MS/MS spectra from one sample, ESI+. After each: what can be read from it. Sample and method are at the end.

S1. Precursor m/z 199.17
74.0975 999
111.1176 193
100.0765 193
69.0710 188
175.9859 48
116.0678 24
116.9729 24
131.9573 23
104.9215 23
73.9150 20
Fragments with one fitting formula: 111.1176 C8H15+, 69.0710 C5H9+. Retention 27.8 min.

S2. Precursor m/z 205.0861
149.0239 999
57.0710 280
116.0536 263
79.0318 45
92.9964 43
Fragments with one fitting formula: 57.0710 C4H9+. Retention 28.5 min.

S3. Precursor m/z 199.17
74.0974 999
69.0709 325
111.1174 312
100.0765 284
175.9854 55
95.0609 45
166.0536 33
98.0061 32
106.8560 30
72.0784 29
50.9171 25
Fragments with one fitting formula: 111.1174 C8H15+, 69.0709 C5H9+. Retention 27.3 min.

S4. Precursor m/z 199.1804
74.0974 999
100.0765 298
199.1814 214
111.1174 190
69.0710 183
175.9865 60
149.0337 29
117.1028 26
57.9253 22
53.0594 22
Fragments with one fitting formula: 111.1174 C8H15+, 74.0974 C4H12N+, 69.0710 C5H9+. Retention 27.3 min.

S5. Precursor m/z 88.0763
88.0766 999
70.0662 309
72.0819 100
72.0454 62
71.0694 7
Fragments with one fitting formula: 72.0819 C4H10N+, 72.0454 C3H6NO+, 70.0662 C4H8N+. Commonly read as 70.0662 (proline immonium), though other structures fit. Retention 26.9 min.

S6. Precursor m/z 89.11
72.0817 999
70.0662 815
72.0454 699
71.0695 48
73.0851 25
Fragments with one fitting formula: 72.0817 C4H10N+. Retention 27.8 min.

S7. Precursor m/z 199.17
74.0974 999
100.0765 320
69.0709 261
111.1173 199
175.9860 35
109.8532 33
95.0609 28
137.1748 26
Fragments with one fitting formula: 111.1173 C8H15+, 69.0709 C5H9+. Retention 26.9 min.

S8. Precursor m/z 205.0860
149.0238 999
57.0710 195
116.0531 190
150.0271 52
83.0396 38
Fragments with one fitting formula: 57.0710 C4H9+. Retention 26.9 min.

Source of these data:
Sample origin: Bradyrhizobium
MS platform: Q Exactive
Preparation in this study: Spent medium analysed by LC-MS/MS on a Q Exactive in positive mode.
Sample: material: spent medium; treatment: bacterial isolate incubation in plant exudates; method: Q Exactive, positive mode, LC-MS/MS; strain: URHA0013
Dataset: Avena isolates exudates uptake
